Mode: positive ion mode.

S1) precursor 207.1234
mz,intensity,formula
207.1242,999,precursor
165.1141,411,C8H13N4+ loss of C2H2O
148.0874,255,C8H10N3+ loss of C2H5NO
166.1003,225,
124.0855,128,
107.0586,21,
149.0891,21,
84.0461,20,
83.0603,17,C4H7N2+
166.0592,17,
150.0718,15,
126.0695,13,
Ion formula probably C10H15N4O+. This scan alone may not settle the call. Confidence 0.90. Retention time: 8.6 min.

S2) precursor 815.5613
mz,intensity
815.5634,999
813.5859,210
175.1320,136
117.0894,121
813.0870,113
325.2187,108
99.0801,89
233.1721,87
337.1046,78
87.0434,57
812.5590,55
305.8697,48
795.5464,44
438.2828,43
Low-mass fragments fit 87.0434 C4H7O2+. Retention time: 8.7 min.

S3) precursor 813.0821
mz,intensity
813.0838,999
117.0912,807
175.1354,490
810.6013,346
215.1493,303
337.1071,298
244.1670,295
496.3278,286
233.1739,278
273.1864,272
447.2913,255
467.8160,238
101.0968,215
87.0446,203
Low-mass fragments fit 117.0912 C6H13O2+, 101.0968 C6H13O+, 87.0446 C4H7O2+. Retention time: 8.7 min.

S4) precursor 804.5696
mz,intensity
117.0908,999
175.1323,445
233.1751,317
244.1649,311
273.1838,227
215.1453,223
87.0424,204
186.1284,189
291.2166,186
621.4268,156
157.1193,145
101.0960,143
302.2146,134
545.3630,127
No annotation. Retention time: 8.7 min.

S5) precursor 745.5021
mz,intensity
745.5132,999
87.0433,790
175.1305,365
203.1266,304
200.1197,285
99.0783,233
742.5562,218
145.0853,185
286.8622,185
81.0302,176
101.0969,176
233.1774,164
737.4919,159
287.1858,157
Low-mass fragments fit 101.0969 C6H13O+, 87.0433 C4H7O2+. Retention time: 8.8 min.

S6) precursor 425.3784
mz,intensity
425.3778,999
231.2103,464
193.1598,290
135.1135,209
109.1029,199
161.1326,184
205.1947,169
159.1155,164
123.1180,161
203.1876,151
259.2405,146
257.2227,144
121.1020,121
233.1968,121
Composition C30H49O+; not identified further. Retention time: 8.8 min.

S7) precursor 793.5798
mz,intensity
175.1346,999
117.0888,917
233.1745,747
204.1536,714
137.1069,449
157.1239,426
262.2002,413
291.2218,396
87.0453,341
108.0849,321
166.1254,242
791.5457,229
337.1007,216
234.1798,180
Low-mass fragments fit 137.1069 C8H13N2+. Retention time: 8.8 min.

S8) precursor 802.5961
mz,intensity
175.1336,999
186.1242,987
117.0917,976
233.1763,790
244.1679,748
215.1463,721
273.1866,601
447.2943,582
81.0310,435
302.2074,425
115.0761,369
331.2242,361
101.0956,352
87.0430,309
Low-mass fragments fit 117.0917 C6H13O2+, 115.0761 C6H11O2+. Retention time: 8.8 min.

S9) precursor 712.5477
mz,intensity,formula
412.2837,999,C26H38NO3+
414.2965,356,
337.2522,253,C24H33O+
413.2876,239,
319.2421,203,C24H31+
694.5436,152,C44H72NO5+ loss of H2O
321.2554,148,
412.2408,116,
338.2551,110,
183.1155,108,
199.1483,92,C15H19+
332.2264,92,
415.2969,92,
340.2692,88,
Ion formula probably C44H74NO6+. This scan alone may not settle the call. Confidence 0.77. Retention time: 8.8 min.
Chance of each structure for C44H73NO6 [M+H]+: CCCCCC=CCC=CCCCCCCCC(=O)OC1CCC2(C)C(CCC3C2CC(O)C2(C)C(C(C)CCC(=O)NCC(=O)O)CCC32)C1, p=0.15; not listed, p=0.85

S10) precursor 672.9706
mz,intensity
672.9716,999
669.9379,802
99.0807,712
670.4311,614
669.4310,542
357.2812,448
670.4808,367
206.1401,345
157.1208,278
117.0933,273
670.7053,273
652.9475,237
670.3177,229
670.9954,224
Low-mass fragments fit 99.0807 C6H11O+. Retention time: 8.8 min.

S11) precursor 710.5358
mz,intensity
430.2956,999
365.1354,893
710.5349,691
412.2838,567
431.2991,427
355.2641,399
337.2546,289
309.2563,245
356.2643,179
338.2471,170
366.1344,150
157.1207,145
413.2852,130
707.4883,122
C44H72NO6+; most likely C44H71NO6 as [M+H]+. No structure assigned. Retention time: 8.8 min.

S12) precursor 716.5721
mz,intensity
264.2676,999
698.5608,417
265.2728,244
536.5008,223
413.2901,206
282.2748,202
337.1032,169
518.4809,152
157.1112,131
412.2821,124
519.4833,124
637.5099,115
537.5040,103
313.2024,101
Losses from the precursor: H2O to 698.5608. Retention time: 8.8 min.

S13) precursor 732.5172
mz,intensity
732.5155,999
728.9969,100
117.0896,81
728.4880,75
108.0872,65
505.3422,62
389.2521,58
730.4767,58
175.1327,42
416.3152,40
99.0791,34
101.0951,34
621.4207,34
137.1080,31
Ion formula probably C44H71NNaO6+. This ion alone may not settle the call. Retention time: 8.9 min.

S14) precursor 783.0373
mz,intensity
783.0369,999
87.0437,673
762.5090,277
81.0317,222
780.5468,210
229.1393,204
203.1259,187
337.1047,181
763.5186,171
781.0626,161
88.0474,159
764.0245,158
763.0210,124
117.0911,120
Low-mass fragments fit 117.0911 C6H13O2+, 87.0437 C4H7O2+. Retention time: 8.9 min.

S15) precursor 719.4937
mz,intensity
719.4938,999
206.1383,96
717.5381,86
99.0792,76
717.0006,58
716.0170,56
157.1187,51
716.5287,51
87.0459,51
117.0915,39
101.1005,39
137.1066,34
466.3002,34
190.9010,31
Low-mass fragments fit 137.1066 C8H13N2+, 117.0915 C6H13O2+. Retention time: 8.9 min.

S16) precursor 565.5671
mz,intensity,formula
565.5665,999,precursor
282.2794,571,C18H36NO+
310.3110,566,C20H40NO+
299.3038,134,
327.3368,132,C20H43N2O+
311.3128,125,
281.2948,125,C18H37N2+
309.3260,115,C20H41N2+
283.2820,93,
300.3085,35,
328.3438,31,
563.3782,24,
117.0897,18,
Likely N-[2-(hexadecanoylamino)ethyl]octadecanamide, CCCCCCCCCCCCCCCCCC(=O)NCCNC(=O)CCCCCCCCCCCCCCC or a close isomer (C36H72N2O2, [M+H]+). Class: Fatty Acyls. Confidence 0.73. Retention time: 9.0 min.
Chance of each structure for C36H72N2O2 [M+H]+: N-[2-(hexadecanoylamino)ethyl]octadecanamide, CCCCCCCCCCCCCCCCCC(=O)NCCNC(=O)CCCCCCCCCCCCCCC, p=0.73; not listed, p=0.27

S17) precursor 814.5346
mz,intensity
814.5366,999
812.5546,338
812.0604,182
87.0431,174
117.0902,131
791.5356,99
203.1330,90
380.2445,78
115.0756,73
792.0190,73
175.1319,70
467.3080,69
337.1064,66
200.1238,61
Low-mass fragments fit 115.0756 C6H11O2+. Retention time: 9.0 min.

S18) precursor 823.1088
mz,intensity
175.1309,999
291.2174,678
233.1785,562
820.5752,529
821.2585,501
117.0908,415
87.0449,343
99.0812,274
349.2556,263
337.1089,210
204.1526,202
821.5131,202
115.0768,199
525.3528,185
Low-mass fragments fit 99.0812 C6H11O+, 87.0449 C4H7O2+. Retention time: 9.0 min.

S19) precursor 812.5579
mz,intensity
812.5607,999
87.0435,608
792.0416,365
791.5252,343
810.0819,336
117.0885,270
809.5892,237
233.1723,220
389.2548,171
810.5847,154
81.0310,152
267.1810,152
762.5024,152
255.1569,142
Low-mass fragments fit 87.0435 C4H7O2+. Retention time: 9.0 min.

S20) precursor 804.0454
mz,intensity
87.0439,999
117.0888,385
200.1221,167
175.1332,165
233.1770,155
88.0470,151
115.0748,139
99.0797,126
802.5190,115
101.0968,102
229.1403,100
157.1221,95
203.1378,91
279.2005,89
Low-mass fragments fit 101.0968 C6H13O+, 87.0439 C4H7O2+. Retention time: 9.0 min.

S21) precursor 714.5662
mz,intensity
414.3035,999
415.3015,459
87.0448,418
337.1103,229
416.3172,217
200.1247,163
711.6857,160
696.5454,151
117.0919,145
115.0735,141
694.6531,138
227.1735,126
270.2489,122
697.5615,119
Ion formula probably C44H76NO6+. Retention time: 9.0 min.

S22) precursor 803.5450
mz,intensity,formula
87.0443,999,C4H7O2+
117.0910,466,C6H13O2+
233.1742,325,C12H25O4+
175.1326,303,C9H19O3+
229.1406,259,C10H22NaO4+
203.1295,246,
99.0813,177,C6H11O+
291.2172,173,C15H31O5+
200.1198,172,C14H16O+•
145.0853,143,C7H13O3+
258.1663,143,
287.1818,117,C13H28NaO5+
108.0878,114,
137.1121,94,
Ion formula probably C48H76NaO8+. This scan alone may not settle the call. Confidence 0.74. Retention time: 9.0 min.

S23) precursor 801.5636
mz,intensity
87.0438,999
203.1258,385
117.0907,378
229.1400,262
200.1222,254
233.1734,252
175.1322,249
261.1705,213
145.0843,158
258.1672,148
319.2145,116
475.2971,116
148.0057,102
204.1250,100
Low-mass fragments fit 87.0438 C4H7O2+. Retention time: 9.1 min.

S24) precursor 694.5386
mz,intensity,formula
414.2997,999,C26H40NO3+
87.0447,237,C4H7O2+
413.2897,170,
691.4479,160,
692.4612,158,
415.2991,129,
99.0818,100,
201.1659,100,
175.1538,91,
416.3051,91,
691.4998,77,
158.0691,75,
233.1898,72,C16H25O+
525.2816,72,
Ion formula probably C44H72NO5+. This scan alone may not settle the call. Confidence 0.82. Retention time: 9.1 min.

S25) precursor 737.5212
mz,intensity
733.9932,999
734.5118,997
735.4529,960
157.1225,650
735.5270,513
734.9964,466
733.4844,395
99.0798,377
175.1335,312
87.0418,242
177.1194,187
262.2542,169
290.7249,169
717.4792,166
Ion formula probably C42H73O10+. Much of the strong signal is not assigned to this ion. Retention time: 9.1 min.

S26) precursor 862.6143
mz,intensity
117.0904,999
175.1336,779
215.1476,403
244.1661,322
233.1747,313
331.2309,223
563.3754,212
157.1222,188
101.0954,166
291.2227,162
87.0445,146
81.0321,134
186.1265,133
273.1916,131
Low-mass fragments fit 87.0445 C4H7O2+. Retention time: 9.1 min.

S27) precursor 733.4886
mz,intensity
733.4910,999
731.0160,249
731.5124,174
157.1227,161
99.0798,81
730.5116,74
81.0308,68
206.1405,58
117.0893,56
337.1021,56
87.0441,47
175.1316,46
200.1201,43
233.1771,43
Low-mass fragments fit 157.1227 C9H17O2+, 87.0441 C4H7O2+. Retention time: 9.1 min.

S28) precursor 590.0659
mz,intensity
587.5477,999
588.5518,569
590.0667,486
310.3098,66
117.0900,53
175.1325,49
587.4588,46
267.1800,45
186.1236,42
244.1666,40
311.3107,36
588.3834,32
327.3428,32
Likely inorganic or metal-containing ion. This scan alone may not settle the call. Confidence 0.78. Retention time: 9.1 min.

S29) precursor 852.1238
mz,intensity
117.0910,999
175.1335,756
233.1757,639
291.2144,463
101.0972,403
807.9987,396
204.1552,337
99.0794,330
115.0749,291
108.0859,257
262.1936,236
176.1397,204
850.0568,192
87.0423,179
Low-mass fragments fit 117.0910 C6H13O2+. Retention time: 9.1 min.

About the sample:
Organism: Homo sapiens
Instrument: maXis
Sample metadata: material: feces
Study: Danone fermentation study
